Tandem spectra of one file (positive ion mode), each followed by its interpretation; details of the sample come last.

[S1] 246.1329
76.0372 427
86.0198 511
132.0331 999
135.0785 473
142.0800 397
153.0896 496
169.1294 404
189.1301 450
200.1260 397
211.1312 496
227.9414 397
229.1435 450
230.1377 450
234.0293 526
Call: Ion formula probably C11H20NO5+. The call may need more than this one scan. Some main peaks are unassigned, so the spectrum may be mixed. Retention time: 2.3 min.

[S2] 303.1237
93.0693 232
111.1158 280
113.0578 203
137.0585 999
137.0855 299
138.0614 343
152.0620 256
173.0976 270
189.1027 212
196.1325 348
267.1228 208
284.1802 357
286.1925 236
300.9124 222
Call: Ion formula probably C17H19O5+. This scan alone may not settle the call. Some main peaks are unassigned, so the spectrum may be mixed. Retention time: 2.2 min.

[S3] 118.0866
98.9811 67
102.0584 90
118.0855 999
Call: Composition C5H12NO2+; not identified further. This scan alone may not settle the call. Retention time: 2.2 min.

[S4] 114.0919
87.0332 320
96.0793 231 <C6H10N+ (H2O lost)>
97.0640 244 <C6H9O+ (NH3 lost)>
114.0918 999 <C6H12NO+ (precursor)>
Call: C6H12NO+; most likely C6H11NO as [M+H]+. No structure assigned. (p = 0.89). Retention time: 2.1 min.

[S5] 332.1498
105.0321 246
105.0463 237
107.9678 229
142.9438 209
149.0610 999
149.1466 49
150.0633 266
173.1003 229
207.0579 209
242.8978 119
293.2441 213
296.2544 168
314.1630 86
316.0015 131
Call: Ion formula probably C18H22NO5+. This scan alone may not settle the call. Some main peaks are unassigned, so the spectrum may be mixed. Retention time: 2.0 min.

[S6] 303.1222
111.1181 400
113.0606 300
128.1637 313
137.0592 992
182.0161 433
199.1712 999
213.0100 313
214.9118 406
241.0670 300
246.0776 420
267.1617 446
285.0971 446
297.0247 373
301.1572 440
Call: Ion formula probably C17H19O5+. This scan alone may not settle the call. Some main peaks are unassigned, so the spectrum may be mixed. Retention time: 2.1 min.

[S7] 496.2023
103.0408 211
168.0787 211
170.0562 341
185.0809 999 <C9H13O4+>
191.0762 245
209.0594 236 <C14H9O2+>
282.0975 211
297.1310 274 <C15H21O6+>
311.1364 215
317.1262 232
325.2528 228
347.1321 506 <C15H23O9+>
347.1831 232
374.1422 211 <C16H24NO9+>
Call: Ion formula probably C20H34NO13+. (p = 0.54). Retention time: 2.1 min.

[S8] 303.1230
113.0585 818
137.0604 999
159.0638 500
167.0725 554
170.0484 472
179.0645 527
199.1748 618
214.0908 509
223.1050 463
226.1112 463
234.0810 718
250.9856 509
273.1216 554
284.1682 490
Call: Ion formula probably C17H19O5+. Some main peaks are unassigned, so the spectrum may be mixed. Retention time: 2.1 min.

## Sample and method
Source: Homo sapiens
MS platform: maXis
Sample metadata: treatment: no beauty products; method: C18 positive ESI, maXis Q-TOF; time: week 1.5; material: skin swab, Arm; clinical group: healthy
Study: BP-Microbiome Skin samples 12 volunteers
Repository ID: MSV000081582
